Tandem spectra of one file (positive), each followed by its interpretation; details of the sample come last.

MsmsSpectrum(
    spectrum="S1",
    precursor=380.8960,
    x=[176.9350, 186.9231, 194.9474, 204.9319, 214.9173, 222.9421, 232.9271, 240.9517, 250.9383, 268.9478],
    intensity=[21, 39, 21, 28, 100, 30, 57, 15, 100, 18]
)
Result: Likely inorganic or metal-containing ion. Retention time: 0.4 min.

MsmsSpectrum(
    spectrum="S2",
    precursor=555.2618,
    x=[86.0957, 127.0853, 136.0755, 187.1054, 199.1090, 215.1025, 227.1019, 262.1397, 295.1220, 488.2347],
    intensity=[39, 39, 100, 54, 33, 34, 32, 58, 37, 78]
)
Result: Small ions: 136.0755 C8H10NO+, 86.0957 C5H12N+. Retention time: 1.9 min.

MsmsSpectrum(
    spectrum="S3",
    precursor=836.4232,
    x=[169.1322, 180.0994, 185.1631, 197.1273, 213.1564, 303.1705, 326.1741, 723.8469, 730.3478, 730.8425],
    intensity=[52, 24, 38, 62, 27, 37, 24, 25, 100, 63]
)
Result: No annotation. Retention time: 2.0 min.

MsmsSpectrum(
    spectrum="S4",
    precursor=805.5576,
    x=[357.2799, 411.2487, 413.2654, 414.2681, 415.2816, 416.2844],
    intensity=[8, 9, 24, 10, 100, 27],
    assignment=["", "C24H36NaO4+", "", "", "", ""]
)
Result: Best ion formula, uncertain: C48H78NaO8+. Retention time: 2.9 min.
Ranked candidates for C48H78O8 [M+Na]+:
  CC(CCC(=O)OC1CCC2(C)C(C1)CC(O)C1C2CC(O)C2(C)C(C(C)CCC(=O)O)CCC12)C1CCC2C3CCC4CC(O)CCC4(C)C3CC(O)C12C: 0.13
  CC(CCC(=O)OC1CCC2(C)C(C1)CC(O)C1C2CC(O)C2(C)C(C(C)CCC(=O)O)CCC12)C1CCC2C3C(O)CC4CC(O)CCC4(C)C3CCC12C: 0.11
  none of these: 0.76

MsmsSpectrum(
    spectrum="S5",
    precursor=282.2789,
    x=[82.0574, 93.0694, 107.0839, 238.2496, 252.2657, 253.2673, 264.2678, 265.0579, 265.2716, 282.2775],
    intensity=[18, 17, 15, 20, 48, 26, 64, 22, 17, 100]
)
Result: Composition C18H36NO+; not identified further. Retention time: 3.3 min.

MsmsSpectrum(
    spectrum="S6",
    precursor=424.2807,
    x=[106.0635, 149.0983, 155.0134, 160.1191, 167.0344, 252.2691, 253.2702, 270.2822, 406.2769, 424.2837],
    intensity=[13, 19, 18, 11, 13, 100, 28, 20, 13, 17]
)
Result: No confident match or formula. Retention time: 3.4 min.

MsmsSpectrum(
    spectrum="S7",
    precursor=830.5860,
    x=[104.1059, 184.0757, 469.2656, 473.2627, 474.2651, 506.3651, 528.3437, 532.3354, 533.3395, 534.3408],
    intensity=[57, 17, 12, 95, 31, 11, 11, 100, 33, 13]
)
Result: Small ions: 104.1059 C5H14NO+. Retention time: 4.0 min.

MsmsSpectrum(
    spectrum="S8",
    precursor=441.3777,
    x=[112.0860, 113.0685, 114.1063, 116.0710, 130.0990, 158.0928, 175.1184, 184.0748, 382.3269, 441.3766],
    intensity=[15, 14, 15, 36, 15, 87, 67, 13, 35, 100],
    assignment=["C5H10N3+", "", "", "C5H10NO2+", "", "", "C6H15N4O2+", "C12H10NO+", "", "C24H49N4O3+ (precursor)"]
)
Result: Likely CCCCCCCCCCCCCCCCCC(=O)NC(CCCN=C(N)N)C(=O)O or a close isomer (C24H48N4O3, [M+H]+). Retention time: 4.2 min.
Ranked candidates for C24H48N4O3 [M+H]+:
  CCCCCCCCCCCCCCCCCC(=O)NC(CCCN=C(N)N)C(=O)O: 0.22
  none of these: 0.78

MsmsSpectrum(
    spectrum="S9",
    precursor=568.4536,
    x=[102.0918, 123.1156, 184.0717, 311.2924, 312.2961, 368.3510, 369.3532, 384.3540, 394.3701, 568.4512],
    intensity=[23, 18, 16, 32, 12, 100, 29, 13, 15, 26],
    assignment=["C5H12NO+", "C9H15+", "C9H12O4+•", "C20H39O2+", "", "C23H46NO2+", "", "", "", "C33H62NO6+ (precursor)"]
)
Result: Best ion formula, uncertain: C33H62NO6+. A better scan would help confirm this. Retention time: 5.4 min.

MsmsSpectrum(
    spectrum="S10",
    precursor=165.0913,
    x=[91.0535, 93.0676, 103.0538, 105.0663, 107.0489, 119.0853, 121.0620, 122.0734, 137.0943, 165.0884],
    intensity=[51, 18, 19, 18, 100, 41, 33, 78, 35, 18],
    assignment=["C7H7+ (C3H6O2 lost)", "", "C8H7+ (C2H6O2 lost)", "", "C7H7O+ (C3H6O lost)", "C9H11+ (CH2O2 lost)", "", "", "", "C10H13O2+ (precursor)"]
)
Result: Best ion formula, uncertain: C10H13O2+. May be an in-source fragment. Retention time: 6.6 min.

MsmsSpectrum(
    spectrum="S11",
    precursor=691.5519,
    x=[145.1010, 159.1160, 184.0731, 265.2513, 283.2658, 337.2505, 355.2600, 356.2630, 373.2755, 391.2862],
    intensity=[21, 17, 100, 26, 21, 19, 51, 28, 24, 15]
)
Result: Small ions: 159.1160 C12H15+, 145.1010 C11H13+. Retention time: 6.7 min.

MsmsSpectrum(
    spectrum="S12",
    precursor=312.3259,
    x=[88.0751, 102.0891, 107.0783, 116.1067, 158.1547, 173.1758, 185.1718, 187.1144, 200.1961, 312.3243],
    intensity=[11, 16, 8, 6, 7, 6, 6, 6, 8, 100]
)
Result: Ion C20H42NO+, likely [M+H]+ of C20H41NO; structure open. Retention time: 6.9 min.

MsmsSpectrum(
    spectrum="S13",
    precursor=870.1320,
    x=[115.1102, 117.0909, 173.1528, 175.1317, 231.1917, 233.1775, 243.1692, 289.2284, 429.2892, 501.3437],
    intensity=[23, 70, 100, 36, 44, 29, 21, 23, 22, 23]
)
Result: Small ions: 173.1528 C10H21O2+, 117.0909 C6H13O2+. Retention time: 7.3 min.

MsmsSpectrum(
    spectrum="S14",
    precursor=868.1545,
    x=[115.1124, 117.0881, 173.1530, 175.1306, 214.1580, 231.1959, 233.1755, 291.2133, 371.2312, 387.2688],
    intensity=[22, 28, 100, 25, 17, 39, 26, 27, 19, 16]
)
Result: Small ions: 173.1530 C10H21O2+. Retention time: 7.4 min.

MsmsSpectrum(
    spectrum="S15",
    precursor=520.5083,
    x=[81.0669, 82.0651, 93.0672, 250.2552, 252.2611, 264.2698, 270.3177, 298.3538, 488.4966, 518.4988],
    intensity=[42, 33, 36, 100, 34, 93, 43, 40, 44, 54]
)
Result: Best ion formula, uncertain: C34H66NO2+. Much of the strong signal is not assigned to this ion. Retention time: 7.6 min.

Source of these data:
Species: Mus musculus
MS platform: impact
Sample: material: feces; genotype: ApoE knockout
Study: ApoE-Knockout Mice Hypoxia Antibiotics
